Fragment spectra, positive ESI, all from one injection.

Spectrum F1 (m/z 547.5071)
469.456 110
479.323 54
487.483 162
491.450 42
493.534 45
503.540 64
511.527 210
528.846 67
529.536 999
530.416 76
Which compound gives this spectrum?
Ion formula probably C36H67O3+. A better scan would help confirm this. Some main peaks are unassigned, so the spectrum may be mixed. Observed at 16.9 min.

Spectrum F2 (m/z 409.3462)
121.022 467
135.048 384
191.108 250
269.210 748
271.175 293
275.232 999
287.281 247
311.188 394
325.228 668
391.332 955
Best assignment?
Composition C29H45O+; not identified further. A better scan would help confirm this. Some main peaks are unassigned, so the spectrum may be mixed. Observed at 17.3 min.

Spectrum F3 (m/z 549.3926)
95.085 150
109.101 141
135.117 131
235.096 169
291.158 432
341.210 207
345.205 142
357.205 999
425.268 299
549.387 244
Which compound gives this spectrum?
Ion formula probably C36H53O4+. Class: Prenol lipids. Observed at 16.7 min.
Peaks: 95.085 C7H11+ | 109.101 C8H13+ | 135.117 C10H15+ | 235.096 C13H15O4+ | 291.158 C17H23O4+ | 341.210 C22H29O3+ | 345.205 C21H29O4+ | 357.205 C22H29O4+ | 425.268 C27H37O4+ | 549.387 C36H53O4+ precursor

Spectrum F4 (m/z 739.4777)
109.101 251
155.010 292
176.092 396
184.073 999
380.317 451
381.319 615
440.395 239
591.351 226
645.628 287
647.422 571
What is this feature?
Fragments with one fitting formula: 109.101 C8H13+. No confident formula. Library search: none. Observed at 16.8 min.

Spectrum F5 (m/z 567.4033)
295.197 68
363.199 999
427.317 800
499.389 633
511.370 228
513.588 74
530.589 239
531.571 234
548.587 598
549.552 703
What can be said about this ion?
Composition C36H55O5+; not identified further. A better scan would help confirm this. Some main peaks are unassigned, so the spectrum may be mixed. Observed at 17.0 min.

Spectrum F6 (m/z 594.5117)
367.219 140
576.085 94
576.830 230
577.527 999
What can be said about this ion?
Reads as inorganic or metal-containing ion. Observed at 17.6 min.

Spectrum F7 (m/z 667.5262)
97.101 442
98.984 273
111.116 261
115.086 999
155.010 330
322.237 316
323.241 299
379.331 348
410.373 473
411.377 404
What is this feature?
Ion formula probably C36H76O8P+. Observed at 17.6 min.
Peaks: 97.101 C7H13+ | 98.984 H4O4P+ | 111.116 C8H15+ | 155.010 C3H8O5P+ | 379.331 C21H48O3P+

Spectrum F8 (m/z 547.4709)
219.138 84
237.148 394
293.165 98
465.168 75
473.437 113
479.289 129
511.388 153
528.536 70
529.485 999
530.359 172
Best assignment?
Composition C35H63O4+; not identified further. A better scan would help confirm this. Some main peaks are unassigned, so the spectrum may be mixed. Observed at 17.7 min.

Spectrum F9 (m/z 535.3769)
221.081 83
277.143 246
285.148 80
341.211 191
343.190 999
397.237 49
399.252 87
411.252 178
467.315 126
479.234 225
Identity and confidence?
Ion formula probably C35H51O4+. Class: Prenol lipids. Observed at 17.0 min.
Peaks: 221.081 C12H13O4+ | 277.143 C16H21O4+ | 285.148 C18H21O3+ | 341.211 C22H29O3+ | 343.190 C21H27O4+ | 397.237 C25H33O4+ | 399.252 C25H35O4+ | 411.252 C26H35O4+ | 467.315 C30H43O4+ loss of C5H8

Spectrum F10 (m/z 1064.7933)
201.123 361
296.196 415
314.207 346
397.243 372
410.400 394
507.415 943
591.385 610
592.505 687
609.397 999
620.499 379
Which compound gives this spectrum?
No confident formula. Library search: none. Observed at 17.4 min.

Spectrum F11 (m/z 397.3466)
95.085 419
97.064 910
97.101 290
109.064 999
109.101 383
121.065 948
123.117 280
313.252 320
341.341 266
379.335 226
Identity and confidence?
Composition C28H45O+; not identified further. A better scan would help confirm this. Observed at 17.3 min.
Ranked candidates for C28H44O [M+H]+: CCC(CCC(C)C1CCC2C1CCC1C2CCC2=CC(=O)C=CC21C)C(C)C (7%) | CC(C)C(C)CCC(C)C1CCC2C3CCC4=CC(=O)C=CC4(C)C3CCC12C (in silico) (7%) | other (86%)
Peaks: 95.085 C7H11+ | 97.064 C6H9O+ | 97.101 C7H13+ | 109.064 C7H9O+ | 109.101 C8H13+ | 121.065 C8H9O+ | 123.117 C9H15+ | 313.252 C22H33O+ loss of C6H12 | 379.335 C28H43+ loss of H2O

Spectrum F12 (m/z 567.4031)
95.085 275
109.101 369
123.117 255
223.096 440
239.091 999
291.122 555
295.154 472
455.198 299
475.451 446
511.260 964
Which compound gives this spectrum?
C36H55O5+; most likely C36H54O5 as [M+H]+. No structure assigned. Observed at 17.2 min.
Peaks: 95.085 C7H11+ | 109.101 C8H13+ | 123.117 C9H15+ | 223.096 C12H15O4+ | 239.091 C12H15O5+ | 291.122 C16H19O5+ | 295.154 C16H23O5+

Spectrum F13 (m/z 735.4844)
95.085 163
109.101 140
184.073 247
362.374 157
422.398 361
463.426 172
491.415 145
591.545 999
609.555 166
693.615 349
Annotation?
Fragments with one fitting formula: 109.101 C8H13+, 95.085 C7H11+. No confident formula. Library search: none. Observed at 17.3 min.

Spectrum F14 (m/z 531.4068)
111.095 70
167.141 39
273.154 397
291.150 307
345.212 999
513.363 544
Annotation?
Ion formula probably C30H59O5S+. A better scan would help confirm this. Observed at 17.2 min.

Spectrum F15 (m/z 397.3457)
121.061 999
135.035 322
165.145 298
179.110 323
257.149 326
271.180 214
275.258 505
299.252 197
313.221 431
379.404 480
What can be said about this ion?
Composition C28H45O+; not identified further. A better scan would help confirm this. Some main peaks are unassigned, so the spectrum may be mixed. Observed at 17.2 min.

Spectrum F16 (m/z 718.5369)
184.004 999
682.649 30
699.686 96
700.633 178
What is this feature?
Ion formula probably C39H77NO8P+. A better scan would help confirm this. Observed at 17.5 min.

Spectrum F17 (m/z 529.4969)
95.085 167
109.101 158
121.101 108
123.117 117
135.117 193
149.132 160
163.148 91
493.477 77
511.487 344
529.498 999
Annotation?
Ion formula probably C36H65O2+. Observed at 16.9 min.
Peaks: 95.085 C7H11+ | 109.101 C8H13+ | 121.101 C9H13+ | 123.117 C9H15+ | 135.117 C10H15+ | 149.132 C11H17+ | 163.148 C12H19+ | 493.477 C36H61+ loss of 2 H2O | 511.487 C36H63O+ loss of H2O | 529.498 C36H65O2+ precursor

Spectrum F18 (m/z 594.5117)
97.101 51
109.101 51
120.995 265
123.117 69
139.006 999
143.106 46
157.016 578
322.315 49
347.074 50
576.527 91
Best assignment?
Reads as inorganic or metal-containing ion. A better scan would help confirm this. Observed at 17.6 min.

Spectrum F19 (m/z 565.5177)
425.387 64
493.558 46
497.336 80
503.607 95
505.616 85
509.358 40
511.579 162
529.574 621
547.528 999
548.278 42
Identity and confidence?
Composition C36H69O4+; not identified further. A better scan would help confirm this. Some main peaks are unassigned, so the spectrum may be mixed. Observed at 16.9 min.

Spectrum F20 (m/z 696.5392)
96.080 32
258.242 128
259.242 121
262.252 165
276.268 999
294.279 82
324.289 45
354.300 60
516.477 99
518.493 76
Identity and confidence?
Tentatively the lipid HexCer 34:3;O2 (C40H73NO8, [M+H]+). Observed at 17.4 min.
Peaks: 258.242 C15H32NO2+ | 259.242 C19H31+ | 262.252 C18H32N+ | 276.268 C19H34N+ | 294.279 C19H36NO+ | 324.289 C20H38NO2+ | 354.300 C21H40NO3+ | 516.477 C34H62NO2+ | 518.493 C34H64NO2+

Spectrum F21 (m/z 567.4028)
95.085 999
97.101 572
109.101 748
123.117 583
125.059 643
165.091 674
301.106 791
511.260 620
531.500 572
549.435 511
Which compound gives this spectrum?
Tentatively Furoadhyperforin B, CCC(C)C(=O)C12C(=O)C3=C(OC(C(C)(C)O)C3)C(CC=C(C)C)(CC(CC=C(C)C)C1(C)CCC=C(C)C)C2=O or a related isomer (C36H54O5, [M+H]+). Class: Prenol lipids. A better scan would help confirm this. Observed at 16.9 min.
Peaks: 95.085 C7H11+ | 97.101 C7H13+ | 109.101 C8H13+ | 123.117 C9H15+ | 125.059 C7H9O2+ | 165.091 C10H13O2+ | 301.106 C17H17O5+

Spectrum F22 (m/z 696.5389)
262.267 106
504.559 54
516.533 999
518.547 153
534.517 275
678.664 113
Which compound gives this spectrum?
Reads as inorganic or metal-containing ion. Observed at 17.7 min.

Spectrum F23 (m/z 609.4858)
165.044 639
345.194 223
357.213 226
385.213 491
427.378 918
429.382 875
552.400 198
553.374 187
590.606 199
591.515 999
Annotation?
Ion formula probably C40H65O4+. A better scan would help confirm this. Some main peaks are unassigned, so the spectrum may be mixed. Observed at 17.3 min.

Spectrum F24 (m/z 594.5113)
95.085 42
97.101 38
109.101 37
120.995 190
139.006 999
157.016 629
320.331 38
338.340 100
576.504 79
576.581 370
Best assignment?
Reads as inorganic or metal-containing ion. A better scan would help confirm this. Observed at 17.4 min.

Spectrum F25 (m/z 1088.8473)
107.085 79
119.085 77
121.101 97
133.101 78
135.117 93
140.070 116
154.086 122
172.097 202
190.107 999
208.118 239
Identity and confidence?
Fragments with one fitting formula: 172.097 C8H14NO3+, 154.086 C8H12NO2+, 140.070 C7H10NO2+, 135.117 C10H15+, 133.101 C10H13+, 121.101 C9H13+, 119.085 C9H11+, 107.085 C8H11+. No confident formula. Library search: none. Observed at 17.4 min.

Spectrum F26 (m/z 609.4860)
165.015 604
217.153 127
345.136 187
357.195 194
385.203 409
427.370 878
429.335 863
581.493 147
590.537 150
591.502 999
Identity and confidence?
Ion formula probably C40H65O4+. Some main peaks are unassigned, so the spectrum may be mixed. Observed at 17.4 min.

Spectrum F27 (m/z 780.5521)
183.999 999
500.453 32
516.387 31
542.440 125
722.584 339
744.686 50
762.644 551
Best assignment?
Probably PC 36:5, C44H78NO8P, as [M+H]+. Observed at 16.8 min.

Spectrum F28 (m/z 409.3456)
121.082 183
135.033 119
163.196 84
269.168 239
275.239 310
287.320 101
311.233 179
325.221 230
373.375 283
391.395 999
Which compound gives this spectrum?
Composition C29H45O+; not identified further. A better scan would help confirm this. Some main peaks are unassigned, so the spectrum may be mixed. Observed at 17.5 min.

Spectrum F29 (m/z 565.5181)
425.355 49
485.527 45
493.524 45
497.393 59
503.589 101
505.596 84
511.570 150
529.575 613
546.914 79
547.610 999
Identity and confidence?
Composition C36H69O4+; not identified further. A better scan would help confirm this. Some main peaks are unassigned, so the spectrum may be mixed. Observed at 17.0 min.

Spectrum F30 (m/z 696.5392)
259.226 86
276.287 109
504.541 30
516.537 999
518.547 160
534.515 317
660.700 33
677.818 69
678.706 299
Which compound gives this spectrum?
Reads as inorganic or metal-containing ion. Observed at 17.4 min.

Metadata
Source given for the study: soil microbial community
Mass spectrometer: LTQ Orbitrap Velos Pro
Time: 10 min after wet-up
Method: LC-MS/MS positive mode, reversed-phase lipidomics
Material: arid grassland soil
Treatment: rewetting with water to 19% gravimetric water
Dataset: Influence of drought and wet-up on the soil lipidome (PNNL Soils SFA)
